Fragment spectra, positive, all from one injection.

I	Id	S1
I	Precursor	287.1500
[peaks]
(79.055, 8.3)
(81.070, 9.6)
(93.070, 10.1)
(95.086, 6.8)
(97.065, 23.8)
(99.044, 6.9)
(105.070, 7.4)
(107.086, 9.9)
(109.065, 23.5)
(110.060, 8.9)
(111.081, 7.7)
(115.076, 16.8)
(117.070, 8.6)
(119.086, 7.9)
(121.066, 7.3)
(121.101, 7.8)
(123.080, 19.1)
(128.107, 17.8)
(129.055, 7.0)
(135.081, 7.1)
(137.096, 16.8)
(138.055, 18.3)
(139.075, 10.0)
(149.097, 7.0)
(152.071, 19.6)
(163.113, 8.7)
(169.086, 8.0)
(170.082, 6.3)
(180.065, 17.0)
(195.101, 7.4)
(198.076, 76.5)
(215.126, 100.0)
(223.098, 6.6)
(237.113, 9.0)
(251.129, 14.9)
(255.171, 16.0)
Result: Losses from the precursor: 2 H2O to 251.129. Low-mass fragments fit 169.086 C9H13O3+, 149.097 C10H13O+, 138.055 C7H8NO2+, 137.096 C9H13O+, 135.081 C9H11O+, 128.107 C7H14NO+, 123.080 C8H11O+, 121.101 C9H13+, 119.086 C9H11+, 115.076 C6H11O2+, 111.081 C7H11O+, 110.060 C6H8NO+, 109.065 C7H9O+, 107.086 C8H11+, 105.070 C8H9+, 99.044 C5H7O2+, 97.065 C6H9O+, 95.086 C7H11+, 93.070 C7H9+, 81.070 C6H9+, 79.055 C6H7+. Retention 284 s.

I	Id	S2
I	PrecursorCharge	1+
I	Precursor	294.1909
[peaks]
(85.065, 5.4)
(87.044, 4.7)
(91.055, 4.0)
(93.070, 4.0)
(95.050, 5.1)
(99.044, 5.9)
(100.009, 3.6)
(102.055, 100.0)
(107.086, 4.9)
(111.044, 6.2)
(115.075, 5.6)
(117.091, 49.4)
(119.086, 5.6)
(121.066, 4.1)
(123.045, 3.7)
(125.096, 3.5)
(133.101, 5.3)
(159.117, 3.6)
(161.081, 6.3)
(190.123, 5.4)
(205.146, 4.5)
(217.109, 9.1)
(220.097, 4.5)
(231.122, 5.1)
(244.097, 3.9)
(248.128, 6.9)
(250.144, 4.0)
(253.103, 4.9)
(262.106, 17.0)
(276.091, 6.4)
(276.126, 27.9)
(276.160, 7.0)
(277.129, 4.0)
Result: Ion formula probably C13H28NO6+. A better scan would help confirm this. Retention 288 s.
Annotated peaks: 85.065: C5H9O+; 87.044: C4H7O2+; 93.070: C7H9+; 95.050: C6H7O+; 99.044: C5H7O2+; 107.086: C8H11+; 111.044: C6H7O2+; 115.075: C6H11O2+; 117.091: C6H13O2+; 119.086: C9H11+; 121.066: C8H9O+; 133.101: C10H13+; 161.081: C7H13O4+; 190.123: C12H16NO+

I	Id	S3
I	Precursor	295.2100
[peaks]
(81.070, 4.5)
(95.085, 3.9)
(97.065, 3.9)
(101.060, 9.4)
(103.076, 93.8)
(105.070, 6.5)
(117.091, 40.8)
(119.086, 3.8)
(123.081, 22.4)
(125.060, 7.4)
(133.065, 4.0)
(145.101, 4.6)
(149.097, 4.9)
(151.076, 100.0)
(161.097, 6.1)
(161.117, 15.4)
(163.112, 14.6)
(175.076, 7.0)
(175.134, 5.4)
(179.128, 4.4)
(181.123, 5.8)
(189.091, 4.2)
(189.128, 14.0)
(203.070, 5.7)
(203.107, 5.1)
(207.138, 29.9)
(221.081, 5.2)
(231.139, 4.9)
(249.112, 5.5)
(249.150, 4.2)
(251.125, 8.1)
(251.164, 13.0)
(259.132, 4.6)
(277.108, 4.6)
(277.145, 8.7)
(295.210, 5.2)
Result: Low-mass fragments fit 163.112 C11H15O+, 161.117 C8H17O3+, 123.081 C8H11O+, 117.091 C6H13O2+, 105.070 C8H9+, 103.076 C5H11O2+. Retention 289 s.

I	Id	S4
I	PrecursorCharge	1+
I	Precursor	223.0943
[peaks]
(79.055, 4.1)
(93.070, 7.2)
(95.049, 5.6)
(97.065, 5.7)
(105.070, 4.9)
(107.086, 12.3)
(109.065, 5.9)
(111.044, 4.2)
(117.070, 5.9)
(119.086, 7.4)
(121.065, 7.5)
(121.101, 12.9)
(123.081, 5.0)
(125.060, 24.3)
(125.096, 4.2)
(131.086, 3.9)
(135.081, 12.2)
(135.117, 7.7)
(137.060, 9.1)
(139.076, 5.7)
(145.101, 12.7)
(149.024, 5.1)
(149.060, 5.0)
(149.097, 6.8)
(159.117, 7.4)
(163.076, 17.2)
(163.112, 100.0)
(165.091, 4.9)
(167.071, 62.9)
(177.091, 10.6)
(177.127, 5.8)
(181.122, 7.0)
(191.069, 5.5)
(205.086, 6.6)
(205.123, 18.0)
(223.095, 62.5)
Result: Ion C10H16NaO4+, likely [M+Na]+ of C10H16O4; structure open. Retention 292 s.
Annotated peaks: 79.055: C6H7+; 93.070: C7H9+; 95.049: C6H7O+; 97.065: C6H9O+; 105.070: C8H9+; 107.086: C8H11+; 109.065: C7H9O+; 111.044: C6H7O2+; 117.070: C9H9+; 119.086: C9H11+; 121.065: C8H9O+; 121.101: C9H13+; 123.081: C8H11O+; 125.060: C7H9O2+; 125.096: C8H13O+; 135.081: C9H11O+; 137.060: C8H9O2+; 139.076: C8H11O2+; 149.060: C9H9O2+; 149.097: C10H13O+; 163.076: C10H11O2+; 165.091: C10H13O2+; 167.071: C9H11O3+; 223.095: C10H16NaO4+ precursor

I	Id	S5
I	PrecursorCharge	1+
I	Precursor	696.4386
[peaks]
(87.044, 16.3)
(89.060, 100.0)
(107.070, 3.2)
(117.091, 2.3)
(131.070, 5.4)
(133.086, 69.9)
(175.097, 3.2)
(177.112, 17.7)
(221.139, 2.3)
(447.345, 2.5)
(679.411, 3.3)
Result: [M+NH4]+ of C30H62O16, probably HO-PEG15-OH, OCCOCCOCCOCCOCCOCCOCCOCCOCCOCCOCCOCCOCCOCCOCCO. Retention 292 s.
Annotated peaks: 87.044: C4H7O2+; 89.060: C4H9O2+; 131.070: C6H11O3+; 133.086: C6H13O3+; 177.112: C8H17O4+
Candidates for C30H62O16 [M+NH4]+, with the chance of each: HO-PEG15-OH, OCCOCCOCCOCCOCCOCCOCCOCCOCCOCCOCCOCCOCCOCCOCCO: 89%; none of these: 11%

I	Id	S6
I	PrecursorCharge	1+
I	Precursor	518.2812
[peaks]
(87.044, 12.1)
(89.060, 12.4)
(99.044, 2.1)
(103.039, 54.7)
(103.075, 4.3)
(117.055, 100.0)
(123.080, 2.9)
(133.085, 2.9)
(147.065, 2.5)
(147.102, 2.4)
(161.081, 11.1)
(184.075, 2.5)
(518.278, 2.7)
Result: [M+NH4]+ of C21H40O13; best candidate, uncertain: COC(=O)COCCOCCOCCOCCOCCOCCOCCOCCOCC(=O)O. Retention 294 s.
Annotated peaks: 87.044: C4H7O2+; 89.060: C4H9O2+; 103.039: C4H7O3+; 103.075: C5H11O2+; 117.055: C5H9O3+; 161.081: C7H13O4+; 518.278: C21H44NO13+ precursor
Candidates for C21H40O13 [M+NH4]+, with the chance of each: COC(=O)COCCOCCOCCOCCOCCOCCOCCOCCOCC(=O)O: 66%; none of these: 34%

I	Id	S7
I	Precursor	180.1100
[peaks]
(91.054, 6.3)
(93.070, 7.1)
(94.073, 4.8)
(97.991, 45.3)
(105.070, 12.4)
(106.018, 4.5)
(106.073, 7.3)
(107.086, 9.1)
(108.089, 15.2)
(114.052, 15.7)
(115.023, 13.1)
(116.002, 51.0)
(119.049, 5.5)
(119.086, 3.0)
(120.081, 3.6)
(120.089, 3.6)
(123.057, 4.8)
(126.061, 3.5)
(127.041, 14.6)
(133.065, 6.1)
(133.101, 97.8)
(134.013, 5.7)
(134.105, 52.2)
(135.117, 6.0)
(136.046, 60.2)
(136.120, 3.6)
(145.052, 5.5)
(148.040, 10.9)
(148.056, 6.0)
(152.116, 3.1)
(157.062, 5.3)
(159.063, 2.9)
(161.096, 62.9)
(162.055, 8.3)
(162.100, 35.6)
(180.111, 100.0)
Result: Ion formula C11H15O2+; adduct and structure open. The selected precursor is its M+1 isotope peak. Retention 295 s.

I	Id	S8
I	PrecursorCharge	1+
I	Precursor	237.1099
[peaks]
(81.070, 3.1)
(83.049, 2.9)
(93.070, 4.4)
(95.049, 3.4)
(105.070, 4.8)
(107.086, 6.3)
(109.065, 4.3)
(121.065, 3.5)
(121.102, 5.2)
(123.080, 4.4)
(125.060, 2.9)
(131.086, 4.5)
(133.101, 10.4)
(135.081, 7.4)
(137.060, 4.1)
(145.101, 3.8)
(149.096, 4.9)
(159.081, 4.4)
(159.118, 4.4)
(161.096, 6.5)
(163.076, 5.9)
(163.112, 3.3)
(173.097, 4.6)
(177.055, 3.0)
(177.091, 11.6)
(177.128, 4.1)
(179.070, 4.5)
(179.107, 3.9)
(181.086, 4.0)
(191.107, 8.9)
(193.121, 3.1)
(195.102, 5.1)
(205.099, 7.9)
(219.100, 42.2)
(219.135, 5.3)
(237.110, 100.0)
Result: Ion formula probably C11H18NaO4+. This ion alone may not settle the call. Retention 295 s.
Annotated peaks: 81.070: C6H9+; 83.049: C5H7O+; 93.070: C7H9+; 95.049: C6H7O+; 105.070: C8H9+; 107.086: C8H11+; 109.065: C7H9O+; 121.065: C8H9O+; 121.102: C9H13+; 123.080: C8H11O+; 125.060: C7H9O2+; 131.086: C10H11+; 133.101: C10H13+; 135.081: C9H11O+; 137.060: C8H9O2+; 145.101: C11H13+; 149.096: C10H13O+; 159.081: C11H11O+; 161.096: C11H13O+; 163.076: C10H11O2+; 163.112: C11H15O+; 177.091: C11H13O2+; 179.107: C11H15O2+; 181.086: C10H13O3+; 193.121: C10H18NaO2+; 195.102: C11H15O3+; 219.100: C11H16NaO3+; 237.110: C11H18NaO4+ precursor

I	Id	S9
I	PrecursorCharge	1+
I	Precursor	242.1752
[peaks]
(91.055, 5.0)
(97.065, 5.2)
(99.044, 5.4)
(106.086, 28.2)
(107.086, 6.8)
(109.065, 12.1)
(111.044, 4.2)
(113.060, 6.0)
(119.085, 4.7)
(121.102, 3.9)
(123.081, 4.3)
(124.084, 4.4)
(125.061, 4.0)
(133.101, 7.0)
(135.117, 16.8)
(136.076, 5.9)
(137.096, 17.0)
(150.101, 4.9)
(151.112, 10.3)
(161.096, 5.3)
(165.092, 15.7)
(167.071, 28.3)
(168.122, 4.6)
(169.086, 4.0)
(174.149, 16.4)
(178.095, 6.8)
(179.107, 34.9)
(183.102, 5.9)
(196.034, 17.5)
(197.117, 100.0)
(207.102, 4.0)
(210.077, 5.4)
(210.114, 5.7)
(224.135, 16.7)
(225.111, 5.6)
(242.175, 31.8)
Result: Ion formula probably C13H24NO3+. The call may need more than this one scan. Retention 295 s.
Annotated peaks: 91.055: C7H7+; 97.065: C6H9O+; 99.044: C5H7O2+; 107.086: C8H11+; 109.065: C7H9O+; 111.044: C6H7O2+; 113.060: C6H9O2+; 119.085: C9H11+; 123.081: C8H11O+; 133.101: C10H13+; 135.117: C10H15+; 137.096: C9H13O+; 151.112: C10H15O+; 161.096: C11H13O+; 165.092: C10H13O2+; 169.086: C9H13O3+; 174.149: C9H20NO2+; 179.107: C11H15O2+; 183.102: C10H15O3+; 197.117: C11H17O3+; 242.175: C13H24NO3+ precursor

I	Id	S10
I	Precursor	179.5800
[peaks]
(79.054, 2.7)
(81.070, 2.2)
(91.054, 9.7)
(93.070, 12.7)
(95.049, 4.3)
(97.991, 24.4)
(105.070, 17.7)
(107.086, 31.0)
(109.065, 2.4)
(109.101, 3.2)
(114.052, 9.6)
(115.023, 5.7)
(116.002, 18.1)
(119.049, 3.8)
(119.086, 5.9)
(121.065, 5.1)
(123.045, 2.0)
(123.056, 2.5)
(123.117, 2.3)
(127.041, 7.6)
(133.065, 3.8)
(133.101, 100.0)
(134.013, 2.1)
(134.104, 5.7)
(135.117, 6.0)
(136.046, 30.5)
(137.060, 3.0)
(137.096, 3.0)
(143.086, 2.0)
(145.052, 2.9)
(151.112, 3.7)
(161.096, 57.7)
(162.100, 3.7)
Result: No annotation. Retention 296 s.

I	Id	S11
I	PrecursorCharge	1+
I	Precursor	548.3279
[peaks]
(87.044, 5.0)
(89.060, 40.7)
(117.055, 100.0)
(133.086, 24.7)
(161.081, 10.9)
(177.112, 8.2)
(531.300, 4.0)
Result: [M+NH4]+ of C23H46O13, probably COC(=O)COCCOCCOCCOCCOCCOCCOCCOCCOCCOCCO. Likely class: Carboxylic acids and derivatives. Retention 297 s.
Annotated peaks: 87.044: C4H7O2+; 89.060: C4H9O2+; 117.055: C5H9O3+; 133.086: C6H13O3+; 161.081: C7H13O4+; 177.112: C8H17O4+; 531.300: C23H47O13+
Candidates for C23H46O13 [M+NH4]+, with the chance of each: COC(=O)COCCOCCOCCOCCOCCOCCOCCOCCOCCOCCO: 73%; O=C(O)CCOCCOCCOCCOCCOCCOCCOCCOCCOCCOCCO: 4%; none of these: 23%

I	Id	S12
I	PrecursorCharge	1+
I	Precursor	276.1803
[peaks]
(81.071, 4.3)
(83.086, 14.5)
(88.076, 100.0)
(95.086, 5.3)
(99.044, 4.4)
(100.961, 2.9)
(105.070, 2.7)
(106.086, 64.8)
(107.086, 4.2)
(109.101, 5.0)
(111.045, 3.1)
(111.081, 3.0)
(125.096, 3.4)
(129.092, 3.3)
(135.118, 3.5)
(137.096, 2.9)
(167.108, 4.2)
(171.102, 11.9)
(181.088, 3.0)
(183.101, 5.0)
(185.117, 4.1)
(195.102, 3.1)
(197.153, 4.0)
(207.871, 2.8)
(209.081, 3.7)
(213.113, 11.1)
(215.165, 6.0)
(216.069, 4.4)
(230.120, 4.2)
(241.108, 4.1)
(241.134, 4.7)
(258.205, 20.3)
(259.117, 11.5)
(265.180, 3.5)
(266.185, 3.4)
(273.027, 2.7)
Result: Ion C13H26NO5+, likely [M+H]+ of C13H25NO5; structure open. Retention 298 s.
Annotated peaks: 81.071: C6H9+; 83.086: C6H11+; 88.076: C4H10NO+; 95.086: C7H11+; 99.044: C5H7O2+; 106.086: C4H12NO2+; 107.086: C8H11+; 109.101: C8H13+; 171.102: C9H15O3+; 183.101: C10H15O3+; 185.117: C10H17O3+; 213.113: C11H17O4+
Candidates for C13H25NO5 [M+H]+, with the chance of each: O=C(O)CCCCCCCC(=O)N(CCO)CCO (in silico): 13%; none of these: 87%

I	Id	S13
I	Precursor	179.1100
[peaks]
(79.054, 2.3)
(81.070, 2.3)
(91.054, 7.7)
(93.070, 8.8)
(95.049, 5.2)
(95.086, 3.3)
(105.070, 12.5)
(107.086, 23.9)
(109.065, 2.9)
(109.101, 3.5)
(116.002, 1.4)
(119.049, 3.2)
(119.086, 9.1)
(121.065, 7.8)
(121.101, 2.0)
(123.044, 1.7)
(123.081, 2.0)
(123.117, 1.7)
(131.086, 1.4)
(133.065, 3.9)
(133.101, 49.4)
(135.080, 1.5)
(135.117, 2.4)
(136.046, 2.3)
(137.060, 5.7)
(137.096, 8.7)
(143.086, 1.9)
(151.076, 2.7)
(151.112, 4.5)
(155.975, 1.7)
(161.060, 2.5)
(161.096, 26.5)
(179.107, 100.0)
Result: No confident match or formula. Retention 299 s.

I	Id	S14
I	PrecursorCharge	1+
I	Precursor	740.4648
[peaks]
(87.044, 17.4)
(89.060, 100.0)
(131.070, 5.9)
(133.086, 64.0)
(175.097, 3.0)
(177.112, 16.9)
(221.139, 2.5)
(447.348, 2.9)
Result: [M+NH4]+ of C32H66O17, probably HO-PEG16-OH, OCCOCCOCCOCCOCCOCCOCCOCCOCCOCCOCCOCCOCCOCCOCCOCCO. Likely class: Organooxygen compounds. Retention 299 s.
Annotated peaks: 87.044: C4H7O2+; 89.060: C4H9O2+; 131.070: C6H11O3+; 133.086: C6H13O3+; 177.112: C8H17O4+
Candidates for C32H66O17 [M+NH4]+, with the chance of each: HO-PEG16-OH, OCCOCCOCCOCCOCCOCCOCCOCCOCCOCCOCCOCCOCCOCCOCCOCCO: 84%; none of these: 16%

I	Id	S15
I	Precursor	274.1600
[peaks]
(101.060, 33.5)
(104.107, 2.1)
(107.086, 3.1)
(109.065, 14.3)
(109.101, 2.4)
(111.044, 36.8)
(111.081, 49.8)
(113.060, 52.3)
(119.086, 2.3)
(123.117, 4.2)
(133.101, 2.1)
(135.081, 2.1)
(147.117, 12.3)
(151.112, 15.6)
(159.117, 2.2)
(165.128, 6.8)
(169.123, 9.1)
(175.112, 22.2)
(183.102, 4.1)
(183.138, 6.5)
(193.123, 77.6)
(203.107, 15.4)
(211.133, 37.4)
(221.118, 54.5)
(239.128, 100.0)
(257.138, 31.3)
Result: Low-mass fragments fit 169.123 C10H17O2+, 165.128 C11H17O+, 151.112 C10H15O+, 113.060 C6H9O2+, 111.081 C7H11O+, 111.044 C6H7O2+, 109.065 C7H9O+, 101.060 C5H9O2+. Retention 300 s.

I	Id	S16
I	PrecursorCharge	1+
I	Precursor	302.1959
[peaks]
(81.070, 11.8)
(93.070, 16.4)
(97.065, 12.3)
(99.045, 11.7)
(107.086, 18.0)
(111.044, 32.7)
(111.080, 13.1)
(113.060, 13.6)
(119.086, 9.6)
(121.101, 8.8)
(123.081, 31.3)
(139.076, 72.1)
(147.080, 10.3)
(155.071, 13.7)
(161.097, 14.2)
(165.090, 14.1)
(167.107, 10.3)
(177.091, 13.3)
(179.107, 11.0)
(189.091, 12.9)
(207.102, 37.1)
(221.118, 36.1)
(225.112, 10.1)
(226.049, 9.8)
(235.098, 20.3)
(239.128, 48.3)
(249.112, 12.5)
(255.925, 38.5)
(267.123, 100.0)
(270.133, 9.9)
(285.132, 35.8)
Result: Ion formula C15H28NO5+; adduct and structure open. A better scan would help confirm this. Retention 300 s.
Annotated peaks: 81.070: C6H9+; 93.070: C7H9+; 97.065: C6H9O+; 99.045: C5H7O2+; 107.086: C8H11+; 111.044: C6H7O2+; 111.080: C7H11O+; 113.060: C6H9O2+; 119.086: C9H11+; 121.101: C9H13+; 123.081: C8H11O+; 139.076: C8H11O2+; 147.080: C10H11O+; 155.071: C8H11O3+; 161.097: C11H13O+; 165.090: C10H13O2+; 167.107: C10H15O2+; 189.091: C12H13O2+; 207.102: C12H15O3+; 221.118: C13H17O3+; 225.112: C12H17O4+; 239.128: C13H19O4+

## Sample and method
Source: Pseudo-nitzschia hasleana
Acquired on: Q-Exactive
Study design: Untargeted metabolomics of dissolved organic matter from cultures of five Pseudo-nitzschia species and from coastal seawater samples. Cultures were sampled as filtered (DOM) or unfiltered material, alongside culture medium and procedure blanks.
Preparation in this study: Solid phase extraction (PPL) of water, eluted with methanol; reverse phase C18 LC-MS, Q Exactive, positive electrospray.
This injection: material: culture dissolved organic matter; extract: unfiltered
Project: Pseudonitzschia Metabolomes
Keywords: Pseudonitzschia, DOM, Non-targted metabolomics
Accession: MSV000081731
